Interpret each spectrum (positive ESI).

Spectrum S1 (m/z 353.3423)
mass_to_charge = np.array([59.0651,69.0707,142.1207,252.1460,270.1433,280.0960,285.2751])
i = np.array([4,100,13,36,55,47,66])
Tentative composition C23H45O2+. RT = 5.1 min

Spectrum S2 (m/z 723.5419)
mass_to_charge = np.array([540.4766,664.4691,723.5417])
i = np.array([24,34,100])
assignment = ["","C36H68NNaO6P+ (loss of C3H9N)","C39H77N2NaO6P+ (precursor)"]
A weak lead: SM 34:2;O2, C39H77N2O6P, [M+Na]+. Estimated probability 0.55. RT = 5.3 min

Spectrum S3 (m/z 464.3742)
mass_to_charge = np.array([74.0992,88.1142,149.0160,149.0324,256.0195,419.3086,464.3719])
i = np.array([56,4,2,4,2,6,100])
Tentative composition C28H50NO4+. A better scan would help confirm this. RT = 5.0 min

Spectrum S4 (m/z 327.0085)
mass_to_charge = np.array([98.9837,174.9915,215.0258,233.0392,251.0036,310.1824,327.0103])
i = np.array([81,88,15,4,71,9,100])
The ion is C9H19Cl3O4P+. A better scan would help confirm this. RT = 5.0 min

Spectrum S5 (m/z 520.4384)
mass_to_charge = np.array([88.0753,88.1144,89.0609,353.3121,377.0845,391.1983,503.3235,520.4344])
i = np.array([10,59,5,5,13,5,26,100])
By mass alone: 89.0609 C4H9O2+, 88.0753 C4H10NO+. No confident formula. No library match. RT = 5.1 min

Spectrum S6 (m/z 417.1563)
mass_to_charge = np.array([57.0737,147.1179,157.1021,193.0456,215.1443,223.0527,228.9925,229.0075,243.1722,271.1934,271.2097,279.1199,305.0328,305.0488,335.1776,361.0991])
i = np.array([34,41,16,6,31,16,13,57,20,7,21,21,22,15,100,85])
By mass alone: 157.1021 C12H13+, 147.1179 C11H15+. No confident formula. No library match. RT = 5.3 min

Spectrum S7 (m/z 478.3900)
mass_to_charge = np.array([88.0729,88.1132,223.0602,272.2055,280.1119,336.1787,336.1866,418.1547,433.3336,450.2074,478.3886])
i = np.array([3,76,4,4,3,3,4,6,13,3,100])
assignment = ["","C5H14N+","","","","","","","C27H45O4+ (loss of C2H7N)","","C29H52NO4+ (precursor)"]
Tentative composition C29H52NO4+. A better scan would help confirm this. Estimated probability 0.84. RT = 5.0 min

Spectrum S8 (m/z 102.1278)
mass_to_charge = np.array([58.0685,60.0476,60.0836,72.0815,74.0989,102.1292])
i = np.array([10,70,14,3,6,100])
Tentative composition C6H16N+. RT = 5.0 min

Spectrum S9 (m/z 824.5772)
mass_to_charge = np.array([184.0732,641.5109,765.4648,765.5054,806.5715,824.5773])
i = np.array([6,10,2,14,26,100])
assignment = ["C5H15NO4P+","","","C43H74O9P+ (loss of C3H9N)","C46H81NO8P+ (loss of H2O)","C46H83NO9P+ (precursor)"]
A weak lead: PC 38:5;O, C46H82NO9P, [M+H]+. Estimated probability 0.59. RT = 5.1 min

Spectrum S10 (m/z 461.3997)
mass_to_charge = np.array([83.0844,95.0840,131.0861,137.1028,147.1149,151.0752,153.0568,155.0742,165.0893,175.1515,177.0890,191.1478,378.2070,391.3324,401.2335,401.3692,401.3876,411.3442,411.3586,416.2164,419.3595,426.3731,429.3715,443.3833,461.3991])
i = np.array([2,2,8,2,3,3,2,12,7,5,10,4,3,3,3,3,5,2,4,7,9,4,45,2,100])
The ion is C30H53O3+. A better scan would help confirm this. RT = 5.1 min

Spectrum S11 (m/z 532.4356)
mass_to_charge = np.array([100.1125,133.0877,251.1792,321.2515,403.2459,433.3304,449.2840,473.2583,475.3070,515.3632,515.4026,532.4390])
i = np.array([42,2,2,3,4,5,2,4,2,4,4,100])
By mass alone: 100.1125 C6H14N+. Formula candidates: C33H58NO4+ (score 0.37, explains 40%). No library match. RT = 5.0 min

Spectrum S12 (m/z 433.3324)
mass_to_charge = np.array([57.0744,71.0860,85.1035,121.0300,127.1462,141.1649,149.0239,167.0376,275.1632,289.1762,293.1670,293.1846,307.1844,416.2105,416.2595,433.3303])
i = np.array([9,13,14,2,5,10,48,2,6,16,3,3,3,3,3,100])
assignment = ["","C5H11+","","","","C10H21+","C8H5O3+","","","","","","","","","C27H45O4+ (precursor)"]
Likely formula C27H44O4 ([M+H]+, ion C27H45O4+). A better scan would help confirm this. Estimated probability 0.78. RT = 5.0 min.
Structure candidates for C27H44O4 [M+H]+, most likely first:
CC(CCCOC(=O)c1ccccc1C(=O)OCCC(C)CC(C)(C)C)CC(C)(C)C (in silico): 0.07
CCCOC(=O)CCC(C)C1CCC2C3CCC4CC(=O)CCC4(C)C3CC(O)C12C: 0.04
CC(C)CCCCCCCOC(=O)c1ccccc1C(=O)OCCCCCCC(C)C: 0.03
not listed: 0.86

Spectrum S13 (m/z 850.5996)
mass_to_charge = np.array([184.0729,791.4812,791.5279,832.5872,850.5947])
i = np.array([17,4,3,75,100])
assignment = ["C9H12O4+•","","","C48H83NO8P+ (loss of H2O)","C48H85NO9P+ (precursor)"]
Likely the lipid PC 40:6;O (C48H84NO9P, [M+H]+). Estimated probability 0.84. RT = 5.3 min

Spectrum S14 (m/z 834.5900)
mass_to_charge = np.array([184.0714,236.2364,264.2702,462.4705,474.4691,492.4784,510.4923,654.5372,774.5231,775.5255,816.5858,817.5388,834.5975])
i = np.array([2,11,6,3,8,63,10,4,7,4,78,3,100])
assignment = ["","","C18H34N+","","C32H60NO+","C32H62NO2+","C32H64NO3+","","","C41H75O13+ (loss of C3H9N)","C44H82NO12+ (loss of H2O)","","C44H84NO13+ (precursor)"]
A weak lead: Hex2Cer 32:1;O2, C44H83NO13, [M+H]+. Estimated probability 0.57. RT = 5.1 min

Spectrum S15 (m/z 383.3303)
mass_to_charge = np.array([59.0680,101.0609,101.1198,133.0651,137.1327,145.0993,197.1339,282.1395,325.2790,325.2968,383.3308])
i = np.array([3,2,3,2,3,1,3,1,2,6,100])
By mass alone: 137.1327 C10H17+, 101.0609 C5H9O2+. No confident formula. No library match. RT = 5.0 min

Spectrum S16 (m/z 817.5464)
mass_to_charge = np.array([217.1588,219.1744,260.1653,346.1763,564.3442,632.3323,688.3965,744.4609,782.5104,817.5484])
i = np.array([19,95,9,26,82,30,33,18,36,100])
assignment = ["C15H21O+","C15H23O+","C16H22NO2+","C18H24N3O4+","C33H46N3O5+","C36H46N3O7+ (loss of C12H27N)","C40H54N3O7+ (loss of C8H19N)","C44H62N3O7+ (loss of C4H11N)","C48H68N3O6+ (loss of H2O + NH3)","C48H73N4O7+ (precursor)"]
Likely formula C48H69N3O7 ([M+NH4]+, ion C48H73N4O7+). Estimated probability 0.74. RT = 5.2 min.
Structure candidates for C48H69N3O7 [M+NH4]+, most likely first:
CC(C)(C)c1cc(Cn2c(=O)n(Cc3cc(C(C)(C)C)c(O)c(C(C)(C)C)c3)c(=O)n(C(O)c3cc(C(C)(C)C)c(O)c(C(C)(C)C)c3)c2=O)cc(C(C)(C)C)c1O (in silico): 0.12
CC(C)(C)c1cc(Cn2c(=O)n(Cc3cc(C(C)(C)C)c(O)c(C(C)(C)C)c3)c(=O)n(Cc3cc(C(C)(C)C)c(O)c(C(C)(C)CO)c3)c2=O)cc(C(C)(C)C)c1O (in silico): 0.04
not listed: 0.84

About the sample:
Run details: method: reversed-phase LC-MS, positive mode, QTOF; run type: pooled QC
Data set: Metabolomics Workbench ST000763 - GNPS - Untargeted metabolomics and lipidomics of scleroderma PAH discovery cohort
